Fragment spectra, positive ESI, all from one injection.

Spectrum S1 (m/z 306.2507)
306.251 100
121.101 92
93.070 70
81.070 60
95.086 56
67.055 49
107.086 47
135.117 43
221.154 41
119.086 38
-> Ion formula probably C20H33O2+. The selected precursor is its M+1 isotope peak. It comes off at 7.8 min.

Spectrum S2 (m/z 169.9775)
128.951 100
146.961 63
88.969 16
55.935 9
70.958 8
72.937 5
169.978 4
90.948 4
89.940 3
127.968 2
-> Reads as inorganic or metal-containing ion. It comes off at 7.8 min.

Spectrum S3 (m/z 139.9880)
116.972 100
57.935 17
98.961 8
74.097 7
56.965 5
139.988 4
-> Reads as inorganic or metal-containing ion. A better scan would help confirm this. It comes off at 7.8 min.

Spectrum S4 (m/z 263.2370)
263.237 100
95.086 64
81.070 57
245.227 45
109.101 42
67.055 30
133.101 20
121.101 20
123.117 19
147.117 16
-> Ion formula C18H31O+; adduct and structure open. Likely class: Fatty Acyls. It comes off at 7.9 min.
Annotated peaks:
m/z 67.055 C5H7+
m/z 81.070 C6H9+
m/z 95.086 C7H11+
m/z 109.101 C8H13+
m/z 121.101 C9H13+
m/z 123.117 C9H15+
m/z 133.101 C10H13+
m/z 147.117 C11H15+
m/z 245.227 C18H29+
m/z 263.237 C18H31O+ (precursor)

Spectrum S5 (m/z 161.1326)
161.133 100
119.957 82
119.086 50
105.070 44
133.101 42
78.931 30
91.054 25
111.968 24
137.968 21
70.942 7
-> Ion formula C12H17+; adduct and structure open. It comes off at 7.9 min.
Candidates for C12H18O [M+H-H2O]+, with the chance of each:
CC1(C)C2CC=C(C3(O)CC3)C1C2, p=12%
2-ethenyl-6-ethylidenebicyclo[2.2.2]octan-2-ol, C=CC1(O)CC2CCC1C(=CC)C2, p=8%
not listed, p=80%
Annotated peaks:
m/z 91.054 C7H7+
m/z 105.070 C8H9+
m/z 119.086 C9H11+
m/z 133.101 C10H13+
m/z 161.133 C12H17+ (precursor)

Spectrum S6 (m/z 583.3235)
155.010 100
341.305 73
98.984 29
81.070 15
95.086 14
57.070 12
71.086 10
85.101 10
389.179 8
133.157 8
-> Likely the lipid LPI 18:0 (C27H53O12P, [M+H-H2O]+). It comes off at 7.9 min.
Annotated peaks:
m/z 57.070 C4H9+
m/z 71.086 C5H11+
m/z 81.070 C6H9+
m/z 85.101 C6H13+
m/z 95.086 C7H11+
m/z 98.984 H4O4P+
m/z 155.010 C3H8O5P+
m/z 341.305 C21H41O3+

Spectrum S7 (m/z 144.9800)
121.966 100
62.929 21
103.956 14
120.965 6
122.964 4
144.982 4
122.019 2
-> Reads as inorganic or metal-containing ion. It comes off at 8.0 min.

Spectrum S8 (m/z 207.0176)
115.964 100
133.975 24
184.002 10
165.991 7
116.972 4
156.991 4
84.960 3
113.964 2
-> Reads as inorganic or metal-containing ion. It comes off at 8.0 min.

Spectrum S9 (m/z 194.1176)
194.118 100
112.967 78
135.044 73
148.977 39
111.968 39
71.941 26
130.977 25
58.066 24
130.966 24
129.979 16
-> Ion formula C11H16NO2+; adduct and structure open. Some main peaks are unassigned, so the spectrum may be mixed. It comes off at 8.0 min.

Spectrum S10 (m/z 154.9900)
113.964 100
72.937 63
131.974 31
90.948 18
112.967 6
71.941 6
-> Reads as inorganic or metal-containing ion. It comes off at 8.0 min.

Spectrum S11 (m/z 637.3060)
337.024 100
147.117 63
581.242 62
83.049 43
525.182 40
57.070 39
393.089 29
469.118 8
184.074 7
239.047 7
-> Ion formula probably C33H51O8P2+. It comes off at 8.1 min.
Candidates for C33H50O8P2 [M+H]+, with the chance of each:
CC(C)(C)c1ccc(OP2(=O)OCC3(CO2)COP(=O)(Oc2ccc(C(C)(C)C)cc2C(C)(C)C)OC3)c(C(C)(C)C)c1, p=49%
not listed, p=51%
Annotated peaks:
m/z 57.070 C4H9+
m/z 83.049 C5H7O+
m/z 147.117 C11H15+
m/z 239.047 C11H12O4P+
m/z 337.024 C11H15O8P2+
m/z 469.118 C21H27O8P2+
m/z 525.182 C25H35O8P2+
m/z 581.242 C29H43O8P2+

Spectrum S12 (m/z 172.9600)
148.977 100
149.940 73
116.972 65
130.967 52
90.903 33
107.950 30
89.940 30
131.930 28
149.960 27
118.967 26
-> Reads as inorganic or metal-containing ion. It comes off at 8.1 min.

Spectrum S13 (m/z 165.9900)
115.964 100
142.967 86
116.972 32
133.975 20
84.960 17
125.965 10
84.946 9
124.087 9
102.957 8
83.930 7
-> Reads as inorganic or metal-containing ion. It comes off at 8.1 min.

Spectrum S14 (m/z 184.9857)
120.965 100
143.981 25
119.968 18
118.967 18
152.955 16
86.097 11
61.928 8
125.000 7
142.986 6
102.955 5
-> Reads as inorganic or metal-containing ion. It comes off at 8.2 min.

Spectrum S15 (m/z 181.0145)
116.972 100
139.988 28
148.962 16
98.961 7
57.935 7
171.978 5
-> Reads as inorganic or metal-containing ion. It comes off at 8.2 min.

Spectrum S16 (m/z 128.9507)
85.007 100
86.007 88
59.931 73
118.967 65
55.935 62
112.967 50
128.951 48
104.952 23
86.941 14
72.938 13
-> Reads as inorganic or metal-containing ion. A better scan would help confirm this. It comes off at 8.2 min.

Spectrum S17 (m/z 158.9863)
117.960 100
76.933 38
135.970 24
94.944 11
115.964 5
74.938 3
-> Reads as inorganic or metal-containing ion. It comes off at 8.2 min.

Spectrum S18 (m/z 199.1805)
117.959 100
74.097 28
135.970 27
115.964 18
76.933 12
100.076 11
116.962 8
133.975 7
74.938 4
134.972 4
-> C11H23N2O+; most likely C11H22N2O as [M+H]+. No structure assigned. Some main peaks are unassigned, so the spectrum may be mixed. It comes off at 8.3 min.

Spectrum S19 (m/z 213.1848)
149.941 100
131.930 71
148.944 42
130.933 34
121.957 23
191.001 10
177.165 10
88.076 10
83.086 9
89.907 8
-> Ion formula probably C13H25O2+. Some main peaks are unassigned, so the spectrum may be mixed. It comes off at 8.3 min.

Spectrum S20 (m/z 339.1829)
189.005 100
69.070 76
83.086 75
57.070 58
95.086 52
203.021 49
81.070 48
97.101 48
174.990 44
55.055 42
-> By mass alone: 97.101 C7H13+, 95.086 C7H11+, 83.086 C6H11+, 81.070 C6H9+, 69.070 C5H9+, 57.070 C4H9+, 55.055 C4H7+. No formula scored well. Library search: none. It comes off at 8.3 min.

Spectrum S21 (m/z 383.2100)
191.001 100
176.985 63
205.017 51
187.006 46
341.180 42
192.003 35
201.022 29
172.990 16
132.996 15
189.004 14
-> Tentative formulas, best first: C17H35O7S+ (66% of fragment height). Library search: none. It comes off at 8.3 min.

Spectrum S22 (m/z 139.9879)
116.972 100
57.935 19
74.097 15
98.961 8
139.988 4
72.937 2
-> Reads as inorganic or metal-containing ion. It comes off at 8.4 min.

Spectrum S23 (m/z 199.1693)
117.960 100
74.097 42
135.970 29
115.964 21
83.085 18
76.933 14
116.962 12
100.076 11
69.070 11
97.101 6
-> C12H23O2+; most likely C12H22O2 as [M+H]+. No structure assigned. Some main peaks are unassigned, so the spectrum may be mixed. It comes off at 8.4 min.

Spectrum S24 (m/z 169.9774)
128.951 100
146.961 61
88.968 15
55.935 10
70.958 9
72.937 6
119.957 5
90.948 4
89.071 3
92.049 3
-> Reads as inorganic or metal-containing ion. It comes off at 8.4 min.

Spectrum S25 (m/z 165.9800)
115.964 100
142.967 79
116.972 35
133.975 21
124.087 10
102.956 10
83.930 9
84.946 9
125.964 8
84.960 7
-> Reads as inorganic or metal-containing ion. It comes off at 8.4 min.

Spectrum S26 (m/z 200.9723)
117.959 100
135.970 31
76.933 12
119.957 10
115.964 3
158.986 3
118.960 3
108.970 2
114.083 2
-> Reads as inorganic or metal-containing ion. It comes off at 8.4 min.

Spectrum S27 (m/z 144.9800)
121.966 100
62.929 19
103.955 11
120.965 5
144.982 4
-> Reads as inorganic or metal-containing ion. A better scan would help confirm this. It comes off at 8.5 min.

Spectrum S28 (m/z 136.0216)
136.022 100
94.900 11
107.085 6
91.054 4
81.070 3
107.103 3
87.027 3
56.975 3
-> Reads as inorganic or metal-containing ion. A better scan would help confirm this. It comes off at 8.5 min.

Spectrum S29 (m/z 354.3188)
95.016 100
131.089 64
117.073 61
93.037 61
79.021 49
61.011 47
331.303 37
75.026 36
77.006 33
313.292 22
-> No formula scored well. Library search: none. It comes off at 8.5 min.

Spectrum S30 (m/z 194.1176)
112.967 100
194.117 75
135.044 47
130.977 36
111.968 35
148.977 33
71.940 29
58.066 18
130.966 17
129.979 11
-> Ion formula probably C11H16NO2+. Some main peaks are unassigned, so the spectrum may be mixed. It comes off at 8.5 min.

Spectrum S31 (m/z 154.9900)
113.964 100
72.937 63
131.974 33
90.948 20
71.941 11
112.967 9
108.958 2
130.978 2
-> Reads as inorganic or metal-containing ion. It comes off at 8.6 min.

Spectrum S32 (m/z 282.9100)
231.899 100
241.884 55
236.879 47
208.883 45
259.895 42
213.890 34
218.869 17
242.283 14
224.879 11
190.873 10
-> Reads as inorganic or metal-containing ion. It comes off at 8.6 min.

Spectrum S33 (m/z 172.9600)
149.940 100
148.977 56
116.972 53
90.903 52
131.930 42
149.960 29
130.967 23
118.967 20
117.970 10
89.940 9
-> Reads as inorganic or metal-containing ion. It comes off at 8.6 min.

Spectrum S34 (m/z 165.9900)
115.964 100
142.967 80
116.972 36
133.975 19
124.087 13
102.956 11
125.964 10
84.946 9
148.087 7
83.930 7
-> Reads as inorganic or metal-containing ion. It comes off at 8.6 min.

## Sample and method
Organism or sample type: Mus musculus
MS platform: Q Exactive
Preparation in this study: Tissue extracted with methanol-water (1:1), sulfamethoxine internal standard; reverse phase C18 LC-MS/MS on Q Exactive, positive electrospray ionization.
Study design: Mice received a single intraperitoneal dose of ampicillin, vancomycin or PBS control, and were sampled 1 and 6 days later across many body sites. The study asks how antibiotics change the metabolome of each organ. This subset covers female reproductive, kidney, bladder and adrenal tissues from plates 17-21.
Sample: method: C18 reverse phase, positive ESI, Q Exactive; material: adrenal gland; sex: female; extract: methanol-water (1:1)
Project: ABX 3D Mouse Plates 17-21
Tags: Antibiotics, mouse models
